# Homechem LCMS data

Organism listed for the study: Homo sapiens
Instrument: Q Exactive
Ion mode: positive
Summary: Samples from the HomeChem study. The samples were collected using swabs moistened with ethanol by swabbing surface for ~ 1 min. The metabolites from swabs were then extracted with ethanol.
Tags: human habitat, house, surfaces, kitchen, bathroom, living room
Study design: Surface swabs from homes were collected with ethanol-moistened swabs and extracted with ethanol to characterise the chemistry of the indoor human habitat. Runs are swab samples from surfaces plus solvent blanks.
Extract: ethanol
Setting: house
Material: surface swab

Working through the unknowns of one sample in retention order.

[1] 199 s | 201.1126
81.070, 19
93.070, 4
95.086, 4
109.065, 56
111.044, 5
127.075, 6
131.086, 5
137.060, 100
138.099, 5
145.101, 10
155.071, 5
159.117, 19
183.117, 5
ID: Likely formula C10H16O4 ([M+H]+, ion C10H17O4+).
Peak formulas, by exact mass: m/z 81.070 C6H9+ | m/z 93.070 C7H9+ | m/z 95.086 C7H11+ | m/z 109.065 C7H9O+ (C3H8O3 lost) | m/z 111.044 C6H7O2+ (C4H10O2 lost) | m/z 127.075 C7H11O2+ (C3H6O2 lost) | m/z 137.060 C8H9O2+ (C2H8O2 lost) | m/z 155.071 C8H11O3+ (C2H6O lost)

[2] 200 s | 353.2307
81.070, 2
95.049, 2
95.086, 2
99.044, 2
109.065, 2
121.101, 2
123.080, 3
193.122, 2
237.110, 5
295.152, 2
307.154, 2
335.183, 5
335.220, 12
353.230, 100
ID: Best ion formula, uncertain: C18H34NaO5+.
Peak formulas, by exact mass: m/z 81.070 C6H9+ | m/z 95.049 C6H7O+ | m/z 95.086 C7H11+ | m/z 99.044 C5H7O2+ | m/z 109.065 C7H9O+ | m/z 121.101 C9H13+ | m/z 123.080 C8H11O+ | m/z 193.122 C12H17O2+ | m/z 237.110 C11H18NaO4+ | m/z 295.152 C14H24NaO5+ (C4H10 lost) | m/z 335.220 C18H32NaO4+ (H2O lost) | m/z 353.230 precursor

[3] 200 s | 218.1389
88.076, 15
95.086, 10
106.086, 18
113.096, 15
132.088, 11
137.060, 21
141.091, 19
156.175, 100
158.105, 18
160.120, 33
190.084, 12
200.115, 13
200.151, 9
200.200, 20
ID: Composition C10H20NO4+; not identified further. This scan alone may not settle the call.
